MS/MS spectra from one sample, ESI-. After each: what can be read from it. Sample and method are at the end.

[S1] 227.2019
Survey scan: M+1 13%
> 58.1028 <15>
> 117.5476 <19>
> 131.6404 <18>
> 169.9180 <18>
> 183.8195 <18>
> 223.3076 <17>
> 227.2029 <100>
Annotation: Best ion formula, uncertain: C14H27O2-. This scan alone may not settle the call. Some main peaks are unassigned, so the spectrum may be mixed. RT 1127 s. Energy setting: 77.

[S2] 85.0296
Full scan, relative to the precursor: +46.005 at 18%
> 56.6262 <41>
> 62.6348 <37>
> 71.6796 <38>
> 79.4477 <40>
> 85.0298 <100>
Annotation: The ion is C4H5O2-. This scan alone may not settle the call. Some main peaks are unassigned, so the spectrum may be mixed. RT 1127 s. Energy setting: 77.

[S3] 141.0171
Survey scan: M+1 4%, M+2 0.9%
> 59.0139 <100> (C2H3O2- (C2H3NaO2 lost))
Annotation: Best ion formula, uncertain: C4H6NaO4-. This ion alone may not settle the call. RT 1125 s. Energy setting: 77.

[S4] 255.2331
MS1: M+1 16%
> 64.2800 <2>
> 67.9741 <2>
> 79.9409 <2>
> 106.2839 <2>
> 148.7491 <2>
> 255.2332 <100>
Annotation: Best ion formula, uncertain: C16H31O2-. This scan alone may not settle the call. RT 1126 s. Energy setting: 77.

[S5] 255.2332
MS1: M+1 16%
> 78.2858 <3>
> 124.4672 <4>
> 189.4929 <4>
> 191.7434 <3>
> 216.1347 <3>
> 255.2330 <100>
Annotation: The ion is C16H31O2-. This scan alone may not settle the call. RT 1130 s. Energy setting: 77.

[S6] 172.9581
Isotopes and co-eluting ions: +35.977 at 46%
> 76.9702 <27> (CHO2S- (CH4O3S lost))
> 154.9476 <100> (C2H3O4S2- (H2O lost))
Annotation: Best ion formula, uncertain: C2H5O5S2-. This scan alone may not settle the call. RT 1127 s. Energy setting: 77.

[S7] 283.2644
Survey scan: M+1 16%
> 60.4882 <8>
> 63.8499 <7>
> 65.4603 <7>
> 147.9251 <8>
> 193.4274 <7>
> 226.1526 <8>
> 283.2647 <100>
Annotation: Best ion formula, uncertain: C18H35O2-. This scan alone may not settle the call. RT 1126 s. Energy setting: 77.

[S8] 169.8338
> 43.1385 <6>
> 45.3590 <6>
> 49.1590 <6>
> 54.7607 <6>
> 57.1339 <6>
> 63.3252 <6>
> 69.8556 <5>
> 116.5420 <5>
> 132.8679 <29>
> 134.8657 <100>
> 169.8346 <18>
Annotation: Likely inorganic or metal-containing ion. This scan alone may not settle the call. RT 1126 s. Energy setting: 77.

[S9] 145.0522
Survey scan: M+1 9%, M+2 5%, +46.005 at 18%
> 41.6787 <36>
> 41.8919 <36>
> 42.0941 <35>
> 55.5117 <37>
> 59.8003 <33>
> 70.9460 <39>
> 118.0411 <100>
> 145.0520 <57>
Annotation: The ion is C7H5N4-. This scan alone may not settle the call. Some main peaks are unassigned, so the spectrum may be mixed. RT 1132 s. Energy setting: 77.

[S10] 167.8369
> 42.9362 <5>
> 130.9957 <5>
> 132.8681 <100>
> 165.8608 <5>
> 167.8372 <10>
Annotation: Likely inorganic or metal-containing ion. RT 1125 s. Energy setting: 77.

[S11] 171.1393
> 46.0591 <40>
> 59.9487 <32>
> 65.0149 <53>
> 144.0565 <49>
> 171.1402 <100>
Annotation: The ion is C10H19O2-. The spectrum may be mixed. RT 1127 s. Energy setting: 77.

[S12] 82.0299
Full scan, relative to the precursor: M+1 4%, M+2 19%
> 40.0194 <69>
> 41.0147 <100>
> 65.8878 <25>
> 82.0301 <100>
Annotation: Best ion formula, uncertain: C4H4NO-. RT 1128 s. Energy setting: 77.

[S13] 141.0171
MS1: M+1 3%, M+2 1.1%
> 59.0139 <100> (C2H3O2- (C2H3NaO2 lost))
Annotation: Best ion formula, uncertain: C4H6NaO4-. This ion alone may not settle the call. RT 1129 s. Energy setting: 77.

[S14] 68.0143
> 41.5769 <4>
> 50.0037 <57> (C3N- (H2O lost))
> 51.0404 <5>
> 65.9991 <5>
> 68.0143 <100> (C3H2NO- (precursor))
Annotation: Likely formula C3H3NO ([M-H]-, ion C3H2NO-). RT 1129 s. Energy setting: 77.
Chance of each structure for C3H3NO [M-H]-: Propiolamide, C#CC(N)=O (7%); 2-aminocycloprop-2-en-1-one, Nc1cc1=O (4%); none of these (89%)

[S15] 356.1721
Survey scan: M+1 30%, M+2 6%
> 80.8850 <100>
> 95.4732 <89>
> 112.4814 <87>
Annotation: Best ion formula, uncertain: C17H26NO7-. This scan alone may not settle the call. Some main peaks are unassigned, so the spectrum may be mixed. RT 1126 s. Energy setting: 77.

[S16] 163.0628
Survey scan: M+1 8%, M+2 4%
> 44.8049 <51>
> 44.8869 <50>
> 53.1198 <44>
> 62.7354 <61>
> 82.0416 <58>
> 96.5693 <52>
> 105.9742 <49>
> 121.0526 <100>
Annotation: Likely formula C7H8N4O ([M-H]-, ion C7H7N4O-). Some main peaks are unassigned, so the spectrum may be mixed. RT 1132 s. Energy setting: 77.

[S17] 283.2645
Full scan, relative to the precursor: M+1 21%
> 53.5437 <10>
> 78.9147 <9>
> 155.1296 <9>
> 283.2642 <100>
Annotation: The ion is C18H35O2-. This scan alone may not settle the call. RT 1130 s. Energy setting: 77.

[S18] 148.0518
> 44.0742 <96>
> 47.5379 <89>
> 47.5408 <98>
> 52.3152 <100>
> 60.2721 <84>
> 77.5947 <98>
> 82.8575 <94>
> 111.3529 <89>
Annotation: Best ion formula, uncertain: C7H6N3O-. This scan alone may not settle the call. Some main peaks are unassigned, so the spectrum may be mixed. RT 1129 s. Energy setting: 77.

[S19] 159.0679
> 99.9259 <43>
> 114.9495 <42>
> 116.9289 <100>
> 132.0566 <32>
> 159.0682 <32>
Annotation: Likely inorganic or metal-containing ion. The spectrum may be mixed. RT 1132 s. Energy setting: 77.

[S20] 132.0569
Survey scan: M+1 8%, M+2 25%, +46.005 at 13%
> 45.0879 <40>
> 67.0300 <56> (C3H3N2- (C4H3N lost))
> 91.0300 <100> (C5H3N2- (C2H3N lost))
> 103.3397 <42>
> 132.0570 <95> (C7H6N3- (precursor))
Annotation: Likely formula C7H7N3 ([M-H]-, ion C7H6N3-). RT 1132 s. Energy setting: 77.
Chance of each structure for C7H7N3 [M-H]-: 1-(1H-pyrrol-2-yl)imidazole, c1c[nH]c(-n2ccnc2)c1 (6%); imidazo[1,2-a]pyridin-5-amine, Nc1cccc2nccn12 (6%); 3-(cyanomethyl)pentanedinitrile, N#CCC(CC#N)CC#N (6%); 2-(1H-pyrrol-2-yl)-1H-imidazole, c1c[nH]c(-c2ncc[nH]2)c1 (5%); 1-(1H-pyrrol-3-yl)imidazole, c1cn(-c2cc[nH]c2)cn1 (4%); none of these (73%)

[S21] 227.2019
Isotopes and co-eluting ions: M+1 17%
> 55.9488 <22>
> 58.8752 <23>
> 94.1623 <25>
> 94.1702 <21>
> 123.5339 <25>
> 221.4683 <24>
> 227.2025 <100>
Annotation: The ion is C14H27O2-. This scan alone may not settle the call. Some main peaks are unassigned, so the spectrum may be mixed. RT 1130 s. Energy setting: 77.

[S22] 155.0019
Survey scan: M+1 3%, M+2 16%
> 51.8708 <51>
> 59.0141 <100> (C2H3O2- (CH4O3S lost))
> 76.9703 <79> (CHO2S- (C2H6O3 lost))
> 79.5059 <60>
Annotation: Best ion formula, uncertain: C3H7O5S-. RT 1127 s. Energy setting: 77.
Chance of each structure: LLQ, O=S(=O)(O)CC(O)CO as [M-H]- (6%); methyl hydroxymethanesulfinate, COS(=O)CO as [M+HCOO]- (4%); 1,2,3-trihydroxypropane-1-sulfinic acid, O=S(O)C(O)C(O)CO as [M-H]- (4%); none of these (86%)

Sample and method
Organism or sample type: Escherichia coli
Mass spectrometer: Thermo Orbitrap Exploris 240
Preparation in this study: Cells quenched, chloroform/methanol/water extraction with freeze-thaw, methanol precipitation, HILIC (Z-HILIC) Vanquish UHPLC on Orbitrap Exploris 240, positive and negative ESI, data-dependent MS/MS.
Time: 2 h
Material: bacterial cell pellet
Dose: 4x MIC
Strain: clinical isolate
Title: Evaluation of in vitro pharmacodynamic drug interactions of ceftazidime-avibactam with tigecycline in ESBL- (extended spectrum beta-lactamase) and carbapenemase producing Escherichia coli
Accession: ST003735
